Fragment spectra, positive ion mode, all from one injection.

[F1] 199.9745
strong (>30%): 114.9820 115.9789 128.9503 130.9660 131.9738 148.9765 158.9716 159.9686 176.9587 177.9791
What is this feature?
Likely inorganic or metal-containing ion. (p = 0.80). RT 5.0 min.

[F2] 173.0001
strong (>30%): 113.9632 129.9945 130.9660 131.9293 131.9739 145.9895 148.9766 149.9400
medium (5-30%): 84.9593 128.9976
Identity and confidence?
Probably not a sample metabolite as such: iron adduct ion, FeC4H9N2O2+. (p = 0.97). RT 5.0 min.

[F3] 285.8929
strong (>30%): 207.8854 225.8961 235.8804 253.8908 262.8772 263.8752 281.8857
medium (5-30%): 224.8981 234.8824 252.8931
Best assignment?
Likely inorganic or metal-containing ion. (p = 0.80). RT 5.0 min.

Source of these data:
Sample origin: Archangium primigenium
MS platform: Orbitrap Fusion
Method: Orbitrap Fusion
Study: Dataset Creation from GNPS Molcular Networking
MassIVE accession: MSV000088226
